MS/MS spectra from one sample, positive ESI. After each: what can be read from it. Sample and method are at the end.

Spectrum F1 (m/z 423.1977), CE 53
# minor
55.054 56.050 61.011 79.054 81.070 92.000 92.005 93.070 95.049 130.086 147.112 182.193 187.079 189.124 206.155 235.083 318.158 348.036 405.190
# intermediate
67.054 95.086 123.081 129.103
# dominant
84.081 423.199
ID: Likely formula C18H34N2O5S2 ([M+H]+, ion C18H35N2O5S2+). Class: Carboxylic acids and derivatives. A better scan would help confirm this. Estimated probability 0.75. Retention 3.5 min.

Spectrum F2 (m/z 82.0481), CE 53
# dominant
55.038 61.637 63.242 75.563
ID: The ion is C4H5N2+. The selected precursor is its M+1 isotope peak. Retention 3.5 min.

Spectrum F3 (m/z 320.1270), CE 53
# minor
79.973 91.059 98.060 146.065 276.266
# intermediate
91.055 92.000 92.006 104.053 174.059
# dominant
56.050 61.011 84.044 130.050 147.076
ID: [M+H]+ of C12H21N3O5S; probably N-acetyl-methionyl-glutamine, CSCCC(NC(C)=O)C(=O)NC(CCC(N)=O)C(=O)O or a near isomer. Class: Carboxylic acids and derivatives. Estimated probability 0.76. Retention 3.5 min.
Structure candidates for C12H21N3O5S [M+H]+, most likely first: N-acetyl-methionyl-glutamine, CSCCC(NC(C)=O)C(=O)NC(CCC(N)=O)C(=O)O (0.76); none of these (0.24)

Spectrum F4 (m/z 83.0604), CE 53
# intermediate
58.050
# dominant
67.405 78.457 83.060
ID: The ion is C4H7N2+. A better scan would help confirm this. Some main peaks are unassigned, so the spectrum may be mixed. Retention 3.5 min.

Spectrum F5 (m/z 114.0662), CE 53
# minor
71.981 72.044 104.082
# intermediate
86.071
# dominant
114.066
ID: Likely formula C4H7N3O ([M+H]+, ion C4H8N3O+). Estimated probability 0.84. Retention 3.5 min.
Structure candidates for C4H7N3O [M+H]+, most likely first: Creatinine, Cn1cc(O)nc1N (0.26); none of these (0.74)

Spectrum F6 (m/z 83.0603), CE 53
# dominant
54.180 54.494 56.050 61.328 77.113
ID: The ion is C4H7N2+. A better scan would help confirm this. Some main peaks are unassigned, so the spectrum may be mixed. Retention 3.5 min.

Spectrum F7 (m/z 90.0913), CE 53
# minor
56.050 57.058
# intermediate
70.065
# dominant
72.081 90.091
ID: [M+H]+ of C4H11NO, probably Dimethylethanolamine, CN(C)CCO. Estimated probability 0.77. Retention 3.5 min.
Structure candidates for C4H11NO [M+H]+, most likely first: Dimethylethanolamine, CN(C)CCO (0.77); none of these (0.23)

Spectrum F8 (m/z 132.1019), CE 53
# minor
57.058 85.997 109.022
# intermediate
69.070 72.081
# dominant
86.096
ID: Tentatively Leucine, CC(C)CC(N)C(=O)O or a related isomer (C6H13NO2, [M+H]+). Class: Carboxylic acids and derivatives. Estimated probability 0.54. Retention 3.5 min.
Structure candidates for C6H13NO2 [M+H]+, most likely first: Leucine, CC(C)CC(N)C(=O)O (0.28); Isoleucine, CCC(C)C(N)C(=O)O (0.09); none of these (0.63)

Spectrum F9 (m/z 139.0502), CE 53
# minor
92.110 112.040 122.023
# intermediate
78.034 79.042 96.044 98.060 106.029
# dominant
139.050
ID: Tentatively Nicotinamide N-oxide, NC(=O)c1ccc[n+]([O-])c1 (C6H6N2O2, [M+H]+). Class: Pyridines and derivatives. Estimated probability 0.59. Retention 3.5 min.
Structure candidates for C6H6N2O2 [M+H]+, most likely first: Nicotinamide N-oxide, NC(=O)c1ccc[n+]([O-])c1 (0.59); none of these (0.41)

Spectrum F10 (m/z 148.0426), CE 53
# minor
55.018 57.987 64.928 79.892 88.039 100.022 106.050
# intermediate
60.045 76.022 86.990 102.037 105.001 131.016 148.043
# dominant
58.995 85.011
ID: [M+H]+ of C5H9NO2S, probably 2-methyl-1,3-thiazolidine-4-carboxylic acid, CC1NC(C(=O)O)CS1. Class: Carboxylic acids and derivatives. Estimated probability 0.71. Retention 3.6 min.
Structure candidates for C5H9NO2S [M+H]+, most likely first: 2-methyl-1,3-thiazolidine-4-carboxylic acid, CC1NC(C(=O)O)CS1 (0.71); none of these (0.29)

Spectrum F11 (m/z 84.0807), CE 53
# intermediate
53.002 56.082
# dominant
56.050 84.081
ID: Likely formula C5H9N ([M+H]+, ion C5H10N+). Estimated probability 0.73. The spectrum may be mixed. Retention 3.6 min.
Structure candidates for C5H9N [M+H]+, most likely first: Pentanenitrile, CCCCC#N (0.33); 2-Methylbutyronitrile, CCC(C)C#N (0.04); none of these (0.63)

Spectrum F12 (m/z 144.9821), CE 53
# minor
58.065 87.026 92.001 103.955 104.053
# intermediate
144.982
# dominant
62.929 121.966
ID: Reads as inorganic or metal-containing ion. Estimated probability 0.80. Retention 3.6 min.

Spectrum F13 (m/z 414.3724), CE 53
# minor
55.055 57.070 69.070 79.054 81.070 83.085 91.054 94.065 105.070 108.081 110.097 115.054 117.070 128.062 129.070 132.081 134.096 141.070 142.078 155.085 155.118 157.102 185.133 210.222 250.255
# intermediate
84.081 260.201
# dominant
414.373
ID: Best ion formula, uncertain: C28H48NO+. A better scan would help confirm this. Estimated probability 0.77. Retention 3.6 min.

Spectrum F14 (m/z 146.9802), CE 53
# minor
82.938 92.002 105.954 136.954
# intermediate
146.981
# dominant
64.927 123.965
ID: Reads as inorganic or metal-containing ion. Estimated probability 0.80. Retention 3.6 min.

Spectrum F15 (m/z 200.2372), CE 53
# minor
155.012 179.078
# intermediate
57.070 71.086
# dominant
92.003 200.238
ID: The ion is C13H30N+. Retention 3.7 min.

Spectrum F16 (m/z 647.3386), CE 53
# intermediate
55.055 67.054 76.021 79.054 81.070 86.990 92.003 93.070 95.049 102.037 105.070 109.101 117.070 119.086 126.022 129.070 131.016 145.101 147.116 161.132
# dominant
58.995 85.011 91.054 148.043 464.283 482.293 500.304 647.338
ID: Fragments with one fitting formula: 119.086 C9H11+, 105.070 C8H9+, 93.070 C7H9+, 91.054 C7H7+, 81.070 C6H9+, 79.054 C6H7+, 67.054 C5H7+, 55.055 C4H7+. Often a marker: 91.054 (benzyl or tropylium); isomers are possible. Retention 3.7 min.

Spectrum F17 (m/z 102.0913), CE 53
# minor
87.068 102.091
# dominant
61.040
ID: Best ion formula, uncertain: C5H12NO+. Some main peaks are unassigned, so the spectrum may be mixed. The spectrum may be mixed. Retention 3.7 min.

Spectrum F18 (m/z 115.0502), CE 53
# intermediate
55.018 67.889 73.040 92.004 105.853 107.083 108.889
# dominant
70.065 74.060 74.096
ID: Best ion formula, uncertain: C4H7N2O2+. Some main peaks are unassigned, so the spectrum may be mixed. Retention 3.7 min.

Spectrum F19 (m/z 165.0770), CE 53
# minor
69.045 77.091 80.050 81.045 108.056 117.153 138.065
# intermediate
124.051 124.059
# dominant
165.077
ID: The ion is C7H9N4O+. Estimated probability 1.00. Retention 3.7 min.

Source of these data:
Organism or sample type: Mus musculus
Mass spectrometer: Thermo Q Exactive Orbitrap
Material: duodenum intestinal content
Treatment: vehicle (saline)
Time: 4 h after injection
This injection: treatment group: Vehicle; sample source: Intestinal content
Study: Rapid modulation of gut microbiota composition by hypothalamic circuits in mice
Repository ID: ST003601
